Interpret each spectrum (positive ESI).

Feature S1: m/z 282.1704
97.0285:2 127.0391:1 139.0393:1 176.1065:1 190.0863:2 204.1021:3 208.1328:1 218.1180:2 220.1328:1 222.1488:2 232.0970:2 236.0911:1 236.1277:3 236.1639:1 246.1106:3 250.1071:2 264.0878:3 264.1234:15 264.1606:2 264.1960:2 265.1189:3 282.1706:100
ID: Precursor loses H2O to 264.1606, C2H6O to 236.1277, C2H4O2 to 222.1488. Tentative composition C15H24NO4+. RT 43 s.

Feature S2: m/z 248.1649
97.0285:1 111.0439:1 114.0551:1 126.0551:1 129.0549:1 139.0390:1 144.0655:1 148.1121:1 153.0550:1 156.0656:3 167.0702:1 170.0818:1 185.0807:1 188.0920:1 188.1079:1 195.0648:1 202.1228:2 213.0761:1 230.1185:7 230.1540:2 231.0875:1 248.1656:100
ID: Precursor loses H2O to 230.1540, C2H6O to 202.1228. Tentative composition C15H22NO2+. RT 43 s.

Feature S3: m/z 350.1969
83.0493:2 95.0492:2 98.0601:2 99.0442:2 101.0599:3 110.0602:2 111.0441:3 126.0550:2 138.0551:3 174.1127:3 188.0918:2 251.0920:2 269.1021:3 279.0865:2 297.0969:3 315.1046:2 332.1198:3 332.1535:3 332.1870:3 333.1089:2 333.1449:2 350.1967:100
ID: Precursor loses H2O to 332.1870. Ion C19H28NO5+, likely [M+H]+ of C19H27NO5; structure open. This scan alone may not settle the call. Estimated probability 0.72. RT 43 s.

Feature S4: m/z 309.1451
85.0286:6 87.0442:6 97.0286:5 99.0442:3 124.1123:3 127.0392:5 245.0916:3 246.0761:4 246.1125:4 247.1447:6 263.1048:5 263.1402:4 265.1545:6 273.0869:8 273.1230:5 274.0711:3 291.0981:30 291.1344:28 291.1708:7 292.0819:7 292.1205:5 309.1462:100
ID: Precursor loses H2O to 291.1344, 2 H2O to 273.1230, CO2 to 265.1545, CH2O2 to 263.1402. The ion is C15H21N2O5+. This scan alone may not settle the call. Estimated probability 0.96. RT 43 s.

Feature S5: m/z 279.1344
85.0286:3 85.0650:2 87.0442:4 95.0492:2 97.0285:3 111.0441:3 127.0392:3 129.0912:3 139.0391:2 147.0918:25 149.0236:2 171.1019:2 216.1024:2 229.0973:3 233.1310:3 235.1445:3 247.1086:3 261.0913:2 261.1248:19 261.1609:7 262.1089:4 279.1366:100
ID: Precursor loses NH3 to 262.1089, H2O to 261.1248, CO2 to 235.1445, C5H8O4 to 147.0918. Low-mass fragments fit 147.0918 C9H11N2+, 129.0912 C7H13O2+, 127.0392 C6H7O3+, 111.0441 C6H7O2+, 87.0442 C4H7O2+. Formula: undetermined. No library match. RT 44 s.

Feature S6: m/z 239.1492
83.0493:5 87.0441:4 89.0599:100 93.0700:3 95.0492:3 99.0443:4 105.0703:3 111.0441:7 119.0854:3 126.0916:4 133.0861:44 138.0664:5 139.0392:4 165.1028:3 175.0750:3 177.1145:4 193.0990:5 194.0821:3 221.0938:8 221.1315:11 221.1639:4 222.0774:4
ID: Tentative formulas, best first: C10H23O6+, score 0.56. Top candidate: [M+H]+ of C10H22O6. Assuming C10H23O6+: fragments: 133.0861 C6H13O3+, 111.0441 C6H7O2+, 89.0599 C4H9O2+, 83.0493 C5H7O+. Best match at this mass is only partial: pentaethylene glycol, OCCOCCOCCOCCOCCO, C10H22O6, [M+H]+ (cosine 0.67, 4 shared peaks). RT 44 s.

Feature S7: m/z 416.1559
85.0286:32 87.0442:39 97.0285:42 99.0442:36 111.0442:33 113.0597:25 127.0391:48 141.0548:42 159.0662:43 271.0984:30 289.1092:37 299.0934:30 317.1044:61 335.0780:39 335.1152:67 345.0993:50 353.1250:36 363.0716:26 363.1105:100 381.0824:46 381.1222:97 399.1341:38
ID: The ion is C18H26NO10+. This scan alone may not settle the call. RT 45 s.

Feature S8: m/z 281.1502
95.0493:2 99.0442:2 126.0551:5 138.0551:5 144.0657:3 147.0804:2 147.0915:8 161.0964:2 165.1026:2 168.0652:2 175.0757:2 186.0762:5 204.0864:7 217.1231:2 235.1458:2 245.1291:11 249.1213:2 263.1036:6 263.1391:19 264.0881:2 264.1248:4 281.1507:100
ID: Precursor loses NH3 to 264.1248, H2O to 263.1391, 2 H2O to 245.1291. The ion is C14H21N2O4+. This scan alone may not settle the call. Estimated probability 0.91. RT 46 s.

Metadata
Source given for the study: environmental samples
MS platform: Q Exactive
Study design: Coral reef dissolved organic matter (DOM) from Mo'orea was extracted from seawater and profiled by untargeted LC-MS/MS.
Setting: coral reef, Mo'orea
Material: seawater DOM (PPL extract)
Method: Q Exactive LC-MS/MS, PPL extract
Data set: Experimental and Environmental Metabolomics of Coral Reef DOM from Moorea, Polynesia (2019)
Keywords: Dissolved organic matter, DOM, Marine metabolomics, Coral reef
